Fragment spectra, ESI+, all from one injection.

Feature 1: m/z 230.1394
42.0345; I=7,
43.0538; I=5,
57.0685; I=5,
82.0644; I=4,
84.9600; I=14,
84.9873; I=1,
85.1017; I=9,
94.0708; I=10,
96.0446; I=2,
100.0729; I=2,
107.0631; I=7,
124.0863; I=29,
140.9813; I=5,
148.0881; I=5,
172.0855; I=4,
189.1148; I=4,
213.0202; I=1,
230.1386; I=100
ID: Ion formula C12H16N5+; adduct and structure open. Class: Diazines. This scan alone may not settle the call. Elutes at 2546 s.
Assigned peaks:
42.0345: C2H4N+
43.0538: C3H7+
82.0644: C5H8N+
85.1017: C6H13+
124.0863: C6H10N3+
189.1148: C10H13N4+
230.1386: precursor

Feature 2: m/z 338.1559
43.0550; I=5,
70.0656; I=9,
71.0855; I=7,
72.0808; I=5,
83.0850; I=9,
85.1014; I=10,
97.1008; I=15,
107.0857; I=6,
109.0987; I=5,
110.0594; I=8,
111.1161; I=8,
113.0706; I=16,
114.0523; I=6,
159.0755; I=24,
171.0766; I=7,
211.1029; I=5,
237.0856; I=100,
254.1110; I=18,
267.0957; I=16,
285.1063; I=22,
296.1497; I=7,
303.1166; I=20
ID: Ion C12H24N3O8+, likely [M+H]+ of C12H23N3O8; structure open. Elutes at 2578 s.
Structure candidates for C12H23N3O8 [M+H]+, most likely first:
0.11 NC(=O)NCCCC(NCC(=O)C(O)C(O)C(O)CO)C(=O)O (in silico)
0.03 NC(=O)NCCCC(NCC1(O)OC(CO)C(O)C1O)C(=O)O (in silico)
0.86 none of these
Assigned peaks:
43.0550: C3H7+
70.0656: C4H8N+
71.0855: C5H11+
72.0808: C4H10N+
83.0850: C6H11+
85.1014: C6H13+
97.1008: C7H13+
107.0857: C8H11+
110.0594: C6H8NO+
111.1161: C8H15+
113.0706: C5H9N2O+
159.0755: C6H11N2O3+
171.0766: C7H11N2O3+
237.0856: C11H13N2O4+
267.0957: C12H15N2O5+
285.1063: C12H17N2O6+
303.1166: C12H19N2O7+

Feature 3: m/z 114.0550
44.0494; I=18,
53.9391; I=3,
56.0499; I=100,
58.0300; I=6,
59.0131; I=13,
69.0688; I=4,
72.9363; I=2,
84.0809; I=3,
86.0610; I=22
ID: Ion C5H8NO2+, likely [M+H]+ of C5H7NO2; structure open. Elutes at 2522 s.
Structure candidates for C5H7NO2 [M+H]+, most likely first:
0.18 N-Methylsuccinimide, CN1C(=O)CCC1=O
0.03 2-ethylidene-1,3-oxazolidin-4-one, CC=C1NC(=O)CO1
0.79 none of these
Assigned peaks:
44.0494: C2H6N+
56.0499: C3H6N+
59.0131: C2H3O2+
86.0610: C4H8NO+

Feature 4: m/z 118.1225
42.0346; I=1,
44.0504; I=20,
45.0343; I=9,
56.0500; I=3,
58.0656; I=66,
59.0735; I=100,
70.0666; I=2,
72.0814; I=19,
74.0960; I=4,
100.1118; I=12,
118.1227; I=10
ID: [M+H]+ of C6H15NO, probably N,N-Diethylethanolamine, CCN(CC)CCO. Class: Organonitrogen compounds. Elutes at 2520 s.
Structure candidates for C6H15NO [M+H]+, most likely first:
0.80 N,N-Diethylethanolamine, CCN(CC)CCO
0.20 none of these
Assigned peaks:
44.0504: C2H6N+
45.0343: C2H5O+
58.0656: C3H8N+
72.0814: C4H10N+
74.0960: C4H12N+
100.1118: C6H14N+
118.1227: precursor

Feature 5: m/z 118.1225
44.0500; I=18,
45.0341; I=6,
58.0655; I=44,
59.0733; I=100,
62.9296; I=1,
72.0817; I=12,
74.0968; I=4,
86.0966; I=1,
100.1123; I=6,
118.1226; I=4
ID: [M+H]+ of C6H15NO, probably N,N-Diethylethanolamine, CCN(CC)CCO. Class: Organonitrogen compounds. Elutes at 2553 s.
Structure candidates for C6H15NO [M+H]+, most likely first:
0.80 N,N-Diethylethanolamine, CCN(CC)CCO
0.20 none of these
Assigned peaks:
44.0500: C2H6N+
45.0341: C2H5O+
58.0655: C3H8N+
72.0817: C4H10N+
74.0968: C4H12N+
100.1123: C6H14N+
118.1226: precursor

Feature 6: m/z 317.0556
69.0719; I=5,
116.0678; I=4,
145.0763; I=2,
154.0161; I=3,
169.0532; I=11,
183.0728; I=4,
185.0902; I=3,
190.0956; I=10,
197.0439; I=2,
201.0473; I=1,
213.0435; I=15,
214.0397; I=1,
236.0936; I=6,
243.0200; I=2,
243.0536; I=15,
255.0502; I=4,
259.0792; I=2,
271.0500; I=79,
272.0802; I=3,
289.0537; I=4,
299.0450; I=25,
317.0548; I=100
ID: Ranked ion formulas (unconfirmed): C13H14N2NaO4S+ (score 0.09, explains 79%). Mass differences fit H2O to 299.0450, CH2O2 to 271.0500. Elutes at 2521 s.

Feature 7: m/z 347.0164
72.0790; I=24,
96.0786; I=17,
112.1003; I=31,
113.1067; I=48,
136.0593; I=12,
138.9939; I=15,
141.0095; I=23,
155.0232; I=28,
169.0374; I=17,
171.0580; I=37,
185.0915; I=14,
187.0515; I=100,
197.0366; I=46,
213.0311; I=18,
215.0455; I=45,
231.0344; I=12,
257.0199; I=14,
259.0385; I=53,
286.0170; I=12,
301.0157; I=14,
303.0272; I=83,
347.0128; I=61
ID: Mass differences fit CO2 to 303.0272. Low-mass fragments fit 113.1067 C6H13N2+. Elutes at 2559 s.

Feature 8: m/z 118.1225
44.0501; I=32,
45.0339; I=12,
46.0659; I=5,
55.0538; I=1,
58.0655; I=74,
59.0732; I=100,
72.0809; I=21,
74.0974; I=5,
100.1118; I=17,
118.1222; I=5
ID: [M+H]+ of C6H15NO, probably N,N-Diethylethanolamine, CCN(CC)CCO. Class: Organonitrogen compounds. Elutes at 2589 s.
Structure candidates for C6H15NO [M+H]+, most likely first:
0.80 N,N-Diethylethanolamine, CCN(CC)CCO
0.20 none of these
Assigned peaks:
44.0501: C2H6N+
45.0339: C2H5O+
46.0659: C2H8N+
58.0655: C3H8N+
72.0809: C4H10N+
74.0974: C4H12N+
100.1118: C6H14N+
118.1222: precursor

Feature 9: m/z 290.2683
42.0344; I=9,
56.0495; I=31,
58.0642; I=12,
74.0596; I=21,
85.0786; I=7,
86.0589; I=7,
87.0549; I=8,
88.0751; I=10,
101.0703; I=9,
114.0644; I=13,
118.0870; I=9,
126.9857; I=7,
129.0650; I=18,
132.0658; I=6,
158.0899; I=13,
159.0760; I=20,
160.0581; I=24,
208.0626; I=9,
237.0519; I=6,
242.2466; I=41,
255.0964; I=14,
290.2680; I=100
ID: Best ion formula, uncertain: C16H36NO3+. Elutes at 2529 s.

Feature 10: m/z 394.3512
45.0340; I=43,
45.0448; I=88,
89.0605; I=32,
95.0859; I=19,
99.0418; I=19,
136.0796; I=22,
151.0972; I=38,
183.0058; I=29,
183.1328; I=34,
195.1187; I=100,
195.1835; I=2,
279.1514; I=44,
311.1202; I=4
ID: Best ion formula, uncertain: C21H48NO5+. The call may need more than this one scan. Elutes at 2563 s.

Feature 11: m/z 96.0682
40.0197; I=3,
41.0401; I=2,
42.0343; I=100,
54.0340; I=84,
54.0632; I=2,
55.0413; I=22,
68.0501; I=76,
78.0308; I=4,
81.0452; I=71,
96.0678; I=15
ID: Low-mass fragments fit 81.0452 C4H5N2+, 68.0501 C4H6N+, 54.0340 C3H4N+, 42.0343 C2H4N+. Elutes at 2511 s.

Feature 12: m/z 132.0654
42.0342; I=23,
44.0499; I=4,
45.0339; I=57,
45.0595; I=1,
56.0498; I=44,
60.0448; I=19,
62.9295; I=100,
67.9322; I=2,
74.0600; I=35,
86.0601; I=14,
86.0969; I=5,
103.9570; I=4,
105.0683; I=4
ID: Ion C5H10NO3+, likely [M+H]+ of C5H9NO3; structure open. Elutes at 2514 s.
Structure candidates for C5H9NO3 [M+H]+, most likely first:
0.08 3-(2-hydroxyethyl)-1,3-oxazolidin-5-one, O=C1CN(CCO)CO1
0.05 3-(2-hydroxyethyl)-1,3-oxazolidin-4-one, O=C1COCN1CCO
0.87 none of these
Assigned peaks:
42.0342: C2H4N+
45.0339: C2H5O+
56.0498: C3H6N+
60.0448: C2H6NO+
74.0600: C3H8NO+
86.0601: C4H8NO+

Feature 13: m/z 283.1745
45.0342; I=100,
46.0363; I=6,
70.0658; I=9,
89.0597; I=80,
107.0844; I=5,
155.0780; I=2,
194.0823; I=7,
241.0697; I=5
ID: Tentatively Hexaethylene glycol, OCCOCCOCCOCCOCCOCCO (C12H26O7, [M+H]+). Class: Organooxygen compounds. Elutes at 2545 s.
Structure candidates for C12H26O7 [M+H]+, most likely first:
0.67 Hexaethylene glycol, OCCOCCOCCOCCOCCOCCO
0.33 none of these
Assigned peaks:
45.0342: C2H5O+
89.0597: C4H9O2+
107.0844: C8H11+

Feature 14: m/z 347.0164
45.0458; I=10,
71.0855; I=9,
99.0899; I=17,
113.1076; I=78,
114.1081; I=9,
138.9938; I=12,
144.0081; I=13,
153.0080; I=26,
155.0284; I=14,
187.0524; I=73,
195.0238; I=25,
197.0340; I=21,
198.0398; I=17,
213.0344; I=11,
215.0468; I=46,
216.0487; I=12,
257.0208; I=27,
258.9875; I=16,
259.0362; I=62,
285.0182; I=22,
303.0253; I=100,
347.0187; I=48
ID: Mass differences fit CO2 to 303.0253. Low-mass fragments fit 113.1076 C6H13N2+, 71.0855 C5H11+. Elutes at 2592 s.

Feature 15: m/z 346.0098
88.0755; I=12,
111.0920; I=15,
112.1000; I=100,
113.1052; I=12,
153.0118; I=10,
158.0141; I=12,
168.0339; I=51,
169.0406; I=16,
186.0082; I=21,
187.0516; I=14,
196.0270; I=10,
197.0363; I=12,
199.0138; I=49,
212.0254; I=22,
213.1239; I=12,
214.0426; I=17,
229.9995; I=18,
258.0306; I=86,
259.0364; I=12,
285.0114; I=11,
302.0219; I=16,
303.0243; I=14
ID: Mass differences fit CO2 to 302.0219. Low-mass fragments fit 111.0920 C6H11N2+, 88.0755 C4H10NO+. Elutes at 2570 s.

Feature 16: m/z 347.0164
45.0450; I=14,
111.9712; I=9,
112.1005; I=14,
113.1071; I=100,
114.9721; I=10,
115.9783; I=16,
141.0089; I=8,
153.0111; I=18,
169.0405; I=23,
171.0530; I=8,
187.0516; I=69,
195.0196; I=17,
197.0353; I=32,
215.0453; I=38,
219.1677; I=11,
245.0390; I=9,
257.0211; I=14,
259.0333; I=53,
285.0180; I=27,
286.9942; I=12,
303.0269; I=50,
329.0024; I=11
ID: Mass differences fit CO2 to 303.0269, C2H4O2 to 286.9942. Low-mass fragments fit 113.1071 C6H13N2+. Elutes at 2524 s.

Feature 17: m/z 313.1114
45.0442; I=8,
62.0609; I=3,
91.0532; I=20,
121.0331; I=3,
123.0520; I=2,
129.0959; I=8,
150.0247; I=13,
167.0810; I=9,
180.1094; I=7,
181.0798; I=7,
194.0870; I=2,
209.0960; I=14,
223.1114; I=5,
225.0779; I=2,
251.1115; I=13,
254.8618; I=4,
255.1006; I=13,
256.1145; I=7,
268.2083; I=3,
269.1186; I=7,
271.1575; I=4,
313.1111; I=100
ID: Best ion formula, uncertain: C10H18N4NaO6+. This scan alone may not settle the call. Elutes at 2574 s.

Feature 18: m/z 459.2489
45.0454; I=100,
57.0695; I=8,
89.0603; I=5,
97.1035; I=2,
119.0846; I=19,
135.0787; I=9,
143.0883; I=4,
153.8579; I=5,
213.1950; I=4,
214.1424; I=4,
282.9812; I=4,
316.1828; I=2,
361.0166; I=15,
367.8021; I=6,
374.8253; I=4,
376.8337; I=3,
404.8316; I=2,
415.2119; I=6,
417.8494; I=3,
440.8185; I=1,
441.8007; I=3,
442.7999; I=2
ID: Ranked ion formulas (unconfirmed): C25H35N2O6+ (score 0.16, explains 51%). Low-mass fragments fit 57.0695 C4H9+. Elutes at 2532 s.

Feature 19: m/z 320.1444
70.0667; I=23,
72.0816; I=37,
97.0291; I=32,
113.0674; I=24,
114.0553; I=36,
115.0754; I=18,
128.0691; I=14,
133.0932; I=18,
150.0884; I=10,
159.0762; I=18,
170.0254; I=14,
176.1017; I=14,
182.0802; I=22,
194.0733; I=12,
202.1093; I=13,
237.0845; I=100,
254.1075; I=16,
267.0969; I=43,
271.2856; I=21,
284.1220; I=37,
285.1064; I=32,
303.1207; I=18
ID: Best ion formula, uncertain: C12H22N3O7+. This ion alone may not settle the call. Elutes at 2548 s.
Assigned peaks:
72.0816: C4H10N+
97.0291: C5H5O2+
114.0553: C5H8NO2+
115.0754: C6H11O2+
159.0762: C6H11N2O3+
176.1017: C6H14N3O3+
182.0802: C9H12NO3+
267.0969: C12H15N2O5+
284.1220: C12H18N3O5+
285.1064: C12H17N2O6+
303.1207: C12H19N2O7+

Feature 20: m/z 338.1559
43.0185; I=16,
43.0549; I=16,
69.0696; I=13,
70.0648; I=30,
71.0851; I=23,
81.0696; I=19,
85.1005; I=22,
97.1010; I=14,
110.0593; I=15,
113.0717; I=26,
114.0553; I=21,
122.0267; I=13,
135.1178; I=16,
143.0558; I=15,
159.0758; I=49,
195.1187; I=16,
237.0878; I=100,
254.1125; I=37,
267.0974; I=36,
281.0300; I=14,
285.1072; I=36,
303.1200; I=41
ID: Ion C12H24N3O8+, likely [M+H]+ of C12H23N3O8; structure open. Elutes at 2545 s.
Structure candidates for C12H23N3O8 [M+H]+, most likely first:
0.11 NC(=O)NCCCC(NCC(=O)C(O)C(O)C(O)CO)C(=O)O (in silico)
0.03 NC(=O)NCCCC(NCC1(O)OC(CO)C(O)C1O)C(=O)O (in silico)
0.86 none of these
Assigned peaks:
43.0185: C2H3O+
43.0549: C3H7+
69.0696: C5H9+
70.0648: C4H8N+
71.0851: C5H11+
81.0696: C6H9+
85.1005: C6H13+
97.1010: C7H13+
110.0593: C6H8NO+
113.0717: C5H9N2O+
114.0553: C5H8NO2+
135.1178: C10H15+
159.0758: C6H11N2O3+
237.0878: C11H13N2O4+
254.1125: C11H16N3O4+
267.0974: C12H15N2O5+
285.1072: C12H17N2O6+
303.1200: C12H19N2O7+

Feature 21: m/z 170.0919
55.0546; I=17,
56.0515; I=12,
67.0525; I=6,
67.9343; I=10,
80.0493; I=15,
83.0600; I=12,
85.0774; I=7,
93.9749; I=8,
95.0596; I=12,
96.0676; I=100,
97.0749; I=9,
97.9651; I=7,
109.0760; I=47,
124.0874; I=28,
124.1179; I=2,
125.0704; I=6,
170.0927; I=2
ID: Tentatively 3-methylhistidine, Cn1cncc1CC(N)C(=O)O (C7H11N3O2, [M+H]+). Class: Carboxylic acids and derivatives. Elutes at 2559 s.
Structure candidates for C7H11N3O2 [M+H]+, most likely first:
0.56 3-methylhistidine, Cn1cncc1CC(N)C(=O)O
0.19 1-Methyl-L-histidine, Cn1cnc(CC(N)C(=O)O)c1
0.25 none of these
Assigned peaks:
55.0546: C4H7+
80.0493: C5H6N+
83.0600: C4H7N2+
95.0596: C5H7N2+
97.0749: C5H9N2+
109.0760: C6H9N2+
124.0874: C6H10N3+
125.0704: C6H9N2O+
170.0927: precursor

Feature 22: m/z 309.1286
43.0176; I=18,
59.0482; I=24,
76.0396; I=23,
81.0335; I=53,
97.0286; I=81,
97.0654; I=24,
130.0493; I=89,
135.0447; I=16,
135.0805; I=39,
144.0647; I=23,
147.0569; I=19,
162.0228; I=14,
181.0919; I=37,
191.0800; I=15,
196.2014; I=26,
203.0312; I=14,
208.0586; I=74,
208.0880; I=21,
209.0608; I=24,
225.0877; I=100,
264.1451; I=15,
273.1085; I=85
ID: Best ion formula, uncertain: C11H21N2O8+. This scan alone may not settle the call. Elutes at 2530 s.
Assigned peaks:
43.0176: C2H3O+
59.0482: C3H7O+
76.0396: C2H6NO2+
81.0335: C5H5O+
97.0286: C5H5O2+
97.0654: C6H9O+
130.0493: C5H8NO3+
135.0447: C8H7O2+
135.0805: C9H11O+
144.0647: C6H10NO3+
225.0877: C10H13N2O4+
273.1085: C11H17N2O6+

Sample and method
Species: Homo sapiens
Mass spectrometer: 6545 Q-TOF LC/MS
Dose: 20 uL injection
Project: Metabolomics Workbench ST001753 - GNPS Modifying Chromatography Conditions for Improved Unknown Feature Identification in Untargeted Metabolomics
